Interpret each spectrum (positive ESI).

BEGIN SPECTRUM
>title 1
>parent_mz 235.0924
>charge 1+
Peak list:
102.055|1.00 C4H8NO2+ from *CCNCC(=O)O
160.060|0.37 C6H10NO4+ from *CCN(CC(=O)O)CC(=O)O
132.066|0.28 C5H10NO3+
235.092|0.26 C8H15N2O6+ precursor
56.050|0.21 C3H6N+
189.087|0.20 C7H13N2O4+
132.987|0.15 C2HN2O5+
217.082|0.13 C8H13N2O5+
103.058|0.05
143.082|0.03
103.013|0.03
114.055|0.03
86.060|0.03
88.039|0.03
161.064|0.02
171.076|0.02
END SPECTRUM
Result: [M+H]+ of C8H14N2O6, probably Ethylenediaminetriacetic acid, O=C(O)CNCCN(CC(=O)O)CC(=O)O. (p = 0.71). RT = 0.3 min.
Candidates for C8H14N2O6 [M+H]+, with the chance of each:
  Ethylenediaminetriacetic acid, O=C(O)CNCCN(CC(=O)O)CC(=O)O 71%
  other 29%

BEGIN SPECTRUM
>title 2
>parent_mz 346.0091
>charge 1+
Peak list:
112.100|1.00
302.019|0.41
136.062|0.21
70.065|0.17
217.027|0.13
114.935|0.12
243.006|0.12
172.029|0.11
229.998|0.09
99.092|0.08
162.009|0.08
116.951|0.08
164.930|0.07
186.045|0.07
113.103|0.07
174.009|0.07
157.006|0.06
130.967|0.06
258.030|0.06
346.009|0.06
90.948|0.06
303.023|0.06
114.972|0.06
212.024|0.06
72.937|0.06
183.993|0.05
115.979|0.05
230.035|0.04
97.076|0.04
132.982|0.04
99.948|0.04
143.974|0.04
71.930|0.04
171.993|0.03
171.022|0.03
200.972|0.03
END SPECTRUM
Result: Precursor loses CO2 to 302.019. Low-mass fragments fit 136.062 C5H6N5+, 99.092 C5H11N2+, 70.065 C4H8N+. Possible markers: 136.062 (protonated adenine), 70.065 (proline immonium). RT = 0.3 min

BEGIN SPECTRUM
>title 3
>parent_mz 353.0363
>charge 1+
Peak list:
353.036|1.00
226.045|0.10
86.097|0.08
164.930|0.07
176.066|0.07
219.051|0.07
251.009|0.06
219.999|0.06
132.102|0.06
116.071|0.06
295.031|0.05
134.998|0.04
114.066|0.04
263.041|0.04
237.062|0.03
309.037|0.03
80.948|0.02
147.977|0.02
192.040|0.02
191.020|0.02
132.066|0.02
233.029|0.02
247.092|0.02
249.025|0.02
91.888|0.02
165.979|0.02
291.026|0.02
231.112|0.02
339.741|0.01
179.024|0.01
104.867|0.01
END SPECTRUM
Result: Low-mass fragments fit 132.102 C6H14NO2+, 132.066 C5H10NO3+, 116.071 C5H10NO2+, 114.066 C4H8N3O+, 86.097 C5H12N+. Possible markers: 86.097 (leucine or isoleucine immonium). RT = 0.3 min

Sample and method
Species: Homo sapiens
Acquired on: Q Exactive
Study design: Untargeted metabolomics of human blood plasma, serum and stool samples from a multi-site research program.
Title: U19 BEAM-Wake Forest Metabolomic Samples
Keywords: Serum, Plasma, Fecal
